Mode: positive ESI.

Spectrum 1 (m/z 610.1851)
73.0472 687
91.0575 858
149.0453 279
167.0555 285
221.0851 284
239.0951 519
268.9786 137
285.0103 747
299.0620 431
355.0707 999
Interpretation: Reads as siloxane background ion. RT = 0.8 min

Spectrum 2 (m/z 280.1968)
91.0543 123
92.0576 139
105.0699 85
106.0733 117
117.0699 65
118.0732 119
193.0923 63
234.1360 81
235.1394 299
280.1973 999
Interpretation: Tentative composition C20H24N+. What was isolated is the M+2 isotope of that ion. RT = 1.1 min

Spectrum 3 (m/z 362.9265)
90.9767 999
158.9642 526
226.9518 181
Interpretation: Reads as inorganic or metal-containing ion. RT = 1.1 min

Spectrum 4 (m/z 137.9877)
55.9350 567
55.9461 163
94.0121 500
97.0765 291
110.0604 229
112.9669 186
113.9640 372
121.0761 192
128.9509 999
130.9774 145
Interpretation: Reads as inorganic or metal-containing ion. RT = 1.1 min

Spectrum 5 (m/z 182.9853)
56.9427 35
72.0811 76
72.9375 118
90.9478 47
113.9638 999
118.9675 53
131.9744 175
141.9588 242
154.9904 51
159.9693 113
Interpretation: Reads as inorganic or metal-containing ion. RT = 1.1 min

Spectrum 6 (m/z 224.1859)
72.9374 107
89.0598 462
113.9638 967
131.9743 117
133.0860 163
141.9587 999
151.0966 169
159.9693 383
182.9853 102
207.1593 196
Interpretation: Ion formula C10H26NO4+; adduct and structure open. Some main peaks are unassigned, so the spectrum may be mixed. RT = 1.1 min

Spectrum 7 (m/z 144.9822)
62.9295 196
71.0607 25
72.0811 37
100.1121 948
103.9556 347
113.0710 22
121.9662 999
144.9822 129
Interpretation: Reads as inorganic or metal-containing ion. A better scan would help confirm this. RT = 1.1 min

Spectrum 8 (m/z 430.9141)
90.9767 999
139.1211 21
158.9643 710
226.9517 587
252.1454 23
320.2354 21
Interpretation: Probably not a sample metabolite as such: salt cluster ion, C6H6O12Na7+. RT = 1.3 min

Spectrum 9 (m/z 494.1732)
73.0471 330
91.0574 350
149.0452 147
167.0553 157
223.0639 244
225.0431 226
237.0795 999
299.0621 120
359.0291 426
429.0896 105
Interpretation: Reads as siloxane background ion. RT = 1.4 min

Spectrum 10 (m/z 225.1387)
113.0823 49
137.0824 63
165.0777 62
166.0652 266 C12H8N+ loss of C3H9N
167.0732 40
179.0933 100
182.0840 54 C12H10N2+•
183.0918 487 C12H11N2+ loss of C3H6
197.1040 27
225.1389 999 C15H17N2+ (precursor)
Interpretation: Tentative composition C15H17N2+. This spectrum alone may not be enough to confirm it. RT = 2.4 min

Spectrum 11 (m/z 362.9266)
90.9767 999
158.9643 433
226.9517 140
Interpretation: Probably not a sample metabolite as such: salt cluster ion, C5H5O10Na6+. RT = 2.5 min

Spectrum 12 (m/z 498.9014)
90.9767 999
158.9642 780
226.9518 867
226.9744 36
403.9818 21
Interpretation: Probably not a sample metabolite as such: salt cluster ion, C7H3O10F6Na6+. RT = 2.5 min

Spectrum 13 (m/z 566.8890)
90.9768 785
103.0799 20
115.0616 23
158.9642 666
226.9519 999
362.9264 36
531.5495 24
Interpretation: Reads as inorganic or metal-containing ion. RT = 2.5 min

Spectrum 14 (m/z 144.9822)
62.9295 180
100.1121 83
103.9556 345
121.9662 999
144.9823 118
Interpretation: Reads as inorganic or metal-containing ion. RT = 2.5 min

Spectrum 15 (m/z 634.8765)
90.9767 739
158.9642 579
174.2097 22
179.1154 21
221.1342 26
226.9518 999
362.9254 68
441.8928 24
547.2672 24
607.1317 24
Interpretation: Reads as inorganic or metal-containing ion. RT = 2.5 min

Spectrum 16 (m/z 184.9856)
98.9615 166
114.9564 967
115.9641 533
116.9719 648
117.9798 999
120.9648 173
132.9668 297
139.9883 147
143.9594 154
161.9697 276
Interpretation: Reads as inorganic or metal-containing ion. RT = 2.5 min

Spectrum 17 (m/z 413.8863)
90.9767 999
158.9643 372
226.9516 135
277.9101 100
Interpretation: Reads as inorganic or metal-containing ion. RT = 2.5 min

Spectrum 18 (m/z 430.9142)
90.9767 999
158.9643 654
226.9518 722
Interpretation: Probably not a sample metabolite as such: salt cluster ion, C6H6O12Na7+. RT = 2.6 min

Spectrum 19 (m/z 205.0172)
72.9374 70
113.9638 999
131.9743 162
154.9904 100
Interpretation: Reads as inorganic or metal-containing ion. RT = 2.6 min

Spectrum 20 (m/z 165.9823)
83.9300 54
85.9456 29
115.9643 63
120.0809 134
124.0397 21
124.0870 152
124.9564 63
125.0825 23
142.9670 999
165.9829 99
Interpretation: Probably not a sample metabolite as such: iron adduct ion, FeC5H6N2O+. RT = 2.6 min

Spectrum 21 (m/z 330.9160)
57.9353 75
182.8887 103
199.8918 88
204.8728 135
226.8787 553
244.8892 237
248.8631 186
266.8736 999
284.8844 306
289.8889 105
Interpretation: Reads as inorganic or metal-containing ion. RT = 2.6 min

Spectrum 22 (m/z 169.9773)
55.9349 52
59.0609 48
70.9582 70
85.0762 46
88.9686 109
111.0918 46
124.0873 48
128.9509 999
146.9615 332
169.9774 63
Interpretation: Reads as inorganic or metal-containing ion. RT = 2.6 min

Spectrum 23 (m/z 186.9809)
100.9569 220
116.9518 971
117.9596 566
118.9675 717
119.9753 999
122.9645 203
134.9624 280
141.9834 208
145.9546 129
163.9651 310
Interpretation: Reads as inorganic or metal-containing ion. RT = 2.6 min

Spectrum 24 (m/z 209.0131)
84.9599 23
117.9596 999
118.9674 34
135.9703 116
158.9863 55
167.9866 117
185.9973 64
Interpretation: Reads as inorganic or metal-containing ion. RT = 2.6 min

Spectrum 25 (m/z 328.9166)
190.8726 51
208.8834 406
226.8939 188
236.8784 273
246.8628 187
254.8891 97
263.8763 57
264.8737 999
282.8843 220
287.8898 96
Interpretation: Reads as inorganic or metal-containing ion. RT = 2.6 min

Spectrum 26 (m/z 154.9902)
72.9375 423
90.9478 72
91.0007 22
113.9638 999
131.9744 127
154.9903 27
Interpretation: Reads as inorganic or metal-containing ion. RT = 2.6 min

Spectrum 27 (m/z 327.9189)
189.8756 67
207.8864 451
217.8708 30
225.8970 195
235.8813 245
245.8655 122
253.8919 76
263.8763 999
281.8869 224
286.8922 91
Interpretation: Reads as inorganic or metal-containing ion. RT = 2.6 min

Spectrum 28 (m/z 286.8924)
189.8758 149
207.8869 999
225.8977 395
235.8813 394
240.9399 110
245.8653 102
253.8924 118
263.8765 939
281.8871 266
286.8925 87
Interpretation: Reads as inorganic or metal-containing ion. RT = 2.6 min

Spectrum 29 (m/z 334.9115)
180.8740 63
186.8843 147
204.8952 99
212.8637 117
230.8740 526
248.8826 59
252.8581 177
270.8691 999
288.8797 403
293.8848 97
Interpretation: Reads as inorganic or metal-containing ion. RT = 2.7 min

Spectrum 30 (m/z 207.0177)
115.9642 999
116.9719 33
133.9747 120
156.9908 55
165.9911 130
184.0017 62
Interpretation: Reads as inorganic or metal-containing ion. RT = 2.7 min

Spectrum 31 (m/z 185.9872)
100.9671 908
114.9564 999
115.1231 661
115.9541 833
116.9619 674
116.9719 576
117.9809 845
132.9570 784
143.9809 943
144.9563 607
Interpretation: Reads as inorganic or metal-containing ion. RT = 2.7 min

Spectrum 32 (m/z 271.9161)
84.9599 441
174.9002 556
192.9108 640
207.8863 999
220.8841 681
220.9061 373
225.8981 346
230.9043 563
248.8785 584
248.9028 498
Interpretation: Reads as inorganic or metal-containing ion. RT = 2.7 min

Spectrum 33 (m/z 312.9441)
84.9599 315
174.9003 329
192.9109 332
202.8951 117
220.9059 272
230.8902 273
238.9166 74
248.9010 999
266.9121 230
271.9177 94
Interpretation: Reads as inorganic or metal-containing ion. RT = 2.7 min

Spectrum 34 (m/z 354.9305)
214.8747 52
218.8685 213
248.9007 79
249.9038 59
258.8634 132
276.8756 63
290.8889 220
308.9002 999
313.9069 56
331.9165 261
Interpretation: Reads as inorganic or metal-containing ion. RT = 2.7 min

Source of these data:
MS platform: Q Exactive
Method: C18 positive mode Q Exactive
Run type: blank
Title: Paenibacillus in spent coffee grounds
Tags: Paenibacillus, Coffee, Food
Accession: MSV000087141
